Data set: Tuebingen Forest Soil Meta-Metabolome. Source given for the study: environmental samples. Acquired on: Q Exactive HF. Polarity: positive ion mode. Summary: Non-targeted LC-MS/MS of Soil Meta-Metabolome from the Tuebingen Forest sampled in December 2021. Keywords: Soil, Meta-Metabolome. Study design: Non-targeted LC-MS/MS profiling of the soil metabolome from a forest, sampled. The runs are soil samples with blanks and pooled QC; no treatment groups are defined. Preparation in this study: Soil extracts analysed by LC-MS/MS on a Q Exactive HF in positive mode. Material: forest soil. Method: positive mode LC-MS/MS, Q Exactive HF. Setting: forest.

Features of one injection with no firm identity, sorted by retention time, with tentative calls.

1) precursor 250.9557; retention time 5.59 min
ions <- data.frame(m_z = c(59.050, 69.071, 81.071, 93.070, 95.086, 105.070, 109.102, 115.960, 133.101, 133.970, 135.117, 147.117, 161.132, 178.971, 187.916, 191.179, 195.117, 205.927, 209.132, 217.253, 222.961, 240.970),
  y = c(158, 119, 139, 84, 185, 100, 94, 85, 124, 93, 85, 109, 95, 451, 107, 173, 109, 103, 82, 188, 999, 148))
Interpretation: Neutral losses: CO to 222.961. No confident formula. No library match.

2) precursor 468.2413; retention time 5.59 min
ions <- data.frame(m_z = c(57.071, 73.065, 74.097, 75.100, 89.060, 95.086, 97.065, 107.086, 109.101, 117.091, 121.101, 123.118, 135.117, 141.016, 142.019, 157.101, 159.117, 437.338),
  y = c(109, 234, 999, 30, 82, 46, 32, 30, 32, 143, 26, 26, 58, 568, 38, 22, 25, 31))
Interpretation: Small ions: 135.117 C10H15+, 117.091 C6H13O2+, 89.060 C4H9O2+, 74.097 C4H12N+, 73.065 C4H9O+. Ranked ion formulas (unconfirmed): C18H39NNaO11+ (score 0.10, explains 79%). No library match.

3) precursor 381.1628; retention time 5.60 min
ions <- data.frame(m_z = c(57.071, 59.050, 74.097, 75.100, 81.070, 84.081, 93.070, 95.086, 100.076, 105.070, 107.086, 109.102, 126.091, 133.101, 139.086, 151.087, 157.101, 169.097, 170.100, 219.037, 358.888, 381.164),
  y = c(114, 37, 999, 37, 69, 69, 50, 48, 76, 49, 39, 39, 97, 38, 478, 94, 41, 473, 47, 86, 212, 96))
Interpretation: Small ions: 169.097 C8H13N2O2+, 151.087 C8H11N2O+, 139.086 C7H11N2O+, 100.076 C5H10NO+, 93.070 C7H9+, 84.081 C5H10N+, 81.070 C6H9+, 74.097 C4H12N+. Ranked ion formulas (unconfirmed): C22H25N2O2S+ (score 0.36, explains 73%). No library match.

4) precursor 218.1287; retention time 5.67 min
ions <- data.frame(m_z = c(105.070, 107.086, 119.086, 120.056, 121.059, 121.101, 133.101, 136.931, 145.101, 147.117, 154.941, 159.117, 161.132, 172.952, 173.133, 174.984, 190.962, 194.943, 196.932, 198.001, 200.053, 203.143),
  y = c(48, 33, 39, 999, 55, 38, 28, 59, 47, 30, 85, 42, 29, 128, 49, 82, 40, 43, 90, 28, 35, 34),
  label = c("C8H9+ (loss of C4H7N3O)", NA, NA, "C6H6N3+ (loss of C6H10O)", NA, NA, NA, NA, "C11H13+ (loss of CH3N3O)", NA, NA, NA, NA, NA, NA, NA, NA, NA, NA, NA, NA, NA))
Interpretation: C12H16N3O+; most likely C12H15N3O as [M+H]+. No structure assigned. (p = 0.83)

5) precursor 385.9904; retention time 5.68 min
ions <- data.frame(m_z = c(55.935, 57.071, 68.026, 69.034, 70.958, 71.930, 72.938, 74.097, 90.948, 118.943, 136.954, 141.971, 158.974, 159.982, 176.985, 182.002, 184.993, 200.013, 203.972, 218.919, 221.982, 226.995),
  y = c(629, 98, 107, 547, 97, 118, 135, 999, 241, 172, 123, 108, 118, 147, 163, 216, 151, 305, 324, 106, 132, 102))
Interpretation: Small ions: 74.097 C4H12N+, 69.034 C4H5O+. No confident formula. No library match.

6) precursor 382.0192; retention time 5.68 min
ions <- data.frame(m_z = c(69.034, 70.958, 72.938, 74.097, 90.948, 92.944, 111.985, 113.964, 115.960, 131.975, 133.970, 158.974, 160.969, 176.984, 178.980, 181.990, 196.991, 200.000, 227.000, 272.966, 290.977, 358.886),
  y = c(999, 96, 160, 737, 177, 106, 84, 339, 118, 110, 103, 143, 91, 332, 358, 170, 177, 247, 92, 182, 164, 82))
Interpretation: Small ions: 74.097 C4H12N+, 69.034 C4H5O+. No confident formula. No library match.

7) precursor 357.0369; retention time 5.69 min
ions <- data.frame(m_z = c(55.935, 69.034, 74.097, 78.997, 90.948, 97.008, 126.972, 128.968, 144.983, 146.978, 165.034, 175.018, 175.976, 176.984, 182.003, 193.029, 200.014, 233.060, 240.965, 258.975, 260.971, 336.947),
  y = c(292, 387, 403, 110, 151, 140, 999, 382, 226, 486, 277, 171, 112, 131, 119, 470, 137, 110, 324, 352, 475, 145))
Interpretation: Small ions: 74.097 C4H12N+, 69.034 C4H5O+. No confident formula. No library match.

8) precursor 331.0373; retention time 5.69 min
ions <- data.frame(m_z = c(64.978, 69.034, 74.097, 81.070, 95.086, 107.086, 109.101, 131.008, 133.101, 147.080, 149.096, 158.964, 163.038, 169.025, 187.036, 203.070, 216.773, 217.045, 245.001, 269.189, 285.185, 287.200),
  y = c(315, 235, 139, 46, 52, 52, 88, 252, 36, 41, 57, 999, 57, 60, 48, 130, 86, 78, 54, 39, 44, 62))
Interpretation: Small ions: 169.025 C6H5N2O4+, 109.101 C8H13+, 107.086 C8H11+, 95.086 C7H11+, 69.034 C4H5O+. No confident formula. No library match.

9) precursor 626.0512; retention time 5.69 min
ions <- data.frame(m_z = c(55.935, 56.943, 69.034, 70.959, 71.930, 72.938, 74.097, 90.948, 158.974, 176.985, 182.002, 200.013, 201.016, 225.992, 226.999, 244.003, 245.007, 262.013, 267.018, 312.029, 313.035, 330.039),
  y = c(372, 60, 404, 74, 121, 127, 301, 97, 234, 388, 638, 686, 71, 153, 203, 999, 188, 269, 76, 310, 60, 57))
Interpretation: Small ions: 74.097 C4H12N+, 69.034 C4H5O+. No confident formula. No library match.

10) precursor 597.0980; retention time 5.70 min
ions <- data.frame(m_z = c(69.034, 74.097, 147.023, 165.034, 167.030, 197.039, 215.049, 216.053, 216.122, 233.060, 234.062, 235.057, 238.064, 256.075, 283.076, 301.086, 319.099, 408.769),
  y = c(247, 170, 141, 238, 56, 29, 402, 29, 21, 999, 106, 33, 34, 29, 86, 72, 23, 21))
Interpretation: Small ions: 74.097 C4H12N+, 69.034 C4H5O+. No confident formula. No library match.

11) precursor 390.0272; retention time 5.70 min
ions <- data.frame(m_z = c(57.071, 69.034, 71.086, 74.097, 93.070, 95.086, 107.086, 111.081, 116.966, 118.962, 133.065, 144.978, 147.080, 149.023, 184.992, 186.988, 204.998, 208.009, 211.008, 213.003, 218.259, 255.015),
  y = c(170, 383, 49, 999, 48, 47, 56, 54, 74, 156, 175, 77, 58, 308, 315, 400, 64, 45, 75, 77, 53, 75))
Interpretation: Small ions: 149.023 C8H5O3+, 133.065 C9H9O+, 111.081 C7H11O+, 107.086 C8H11+, 74.097 C4H12N+, 69.034 C4H5O+. No confident formula. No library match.

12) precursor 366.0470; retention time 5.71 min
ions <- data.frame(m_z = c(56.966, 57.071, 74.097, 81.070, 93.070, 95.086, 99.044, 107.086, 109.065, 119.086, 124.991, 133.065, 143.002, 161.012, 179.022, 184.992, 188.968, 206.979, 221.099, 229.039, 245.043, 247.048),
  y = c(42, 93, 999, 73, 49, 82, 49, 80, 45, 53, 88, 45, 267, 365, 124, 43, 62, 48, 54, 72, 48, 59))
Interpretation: Small ions: 119.086 C9H11+, 107.086 C8H11+, 95.086 C7H11+, 81.070 C6H9+, 74.097 C4H12N+. No confident formula. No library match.

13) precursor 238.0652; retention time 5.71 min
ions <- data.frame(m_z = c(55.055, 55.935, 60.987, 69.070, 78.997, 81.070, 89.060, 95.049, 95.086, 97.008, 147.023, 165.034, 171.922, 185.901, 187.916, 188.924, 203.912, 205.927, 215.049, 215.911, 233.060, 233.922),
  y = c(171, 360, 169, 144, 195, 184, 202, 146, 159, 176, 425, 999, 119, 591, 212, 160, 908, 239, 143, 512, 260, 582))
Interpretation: Small ions: 95.086 C7H11+, 95.049 C6H7O+, 81.070 C6H9+, 55.055 C4H7+. No confident formula. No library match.

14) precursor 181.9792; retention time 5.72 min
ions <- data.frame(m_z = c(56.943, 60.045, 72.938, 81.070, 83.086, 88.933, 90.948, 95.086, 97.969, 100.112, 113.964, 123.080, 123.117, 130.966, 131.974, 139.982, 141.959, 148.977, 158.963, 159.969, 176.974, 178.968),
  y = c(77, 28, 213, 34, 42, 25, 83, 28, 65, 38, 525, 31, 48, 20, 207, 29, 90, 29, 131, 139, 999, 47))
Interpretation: Reads as inorganic or metal-containing ion. (p = 0.80)

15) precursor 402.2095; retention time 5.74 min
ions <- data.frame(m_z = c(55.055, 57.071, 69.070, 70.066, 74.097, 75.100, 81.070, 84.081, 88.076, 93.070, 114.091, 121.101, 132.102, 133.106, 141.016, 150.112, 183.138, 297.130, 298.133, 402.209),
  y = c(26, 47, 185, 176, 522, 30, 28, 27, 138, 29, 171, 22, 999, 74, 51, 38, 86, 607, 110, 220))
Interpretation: Small ions: 132.102 C6H14NO2+, 114.091 C6H12NO+, 88.076 C4H10NO+, 74.097 C4H12N+, 69.070 C5H9+. No confident formula. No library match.
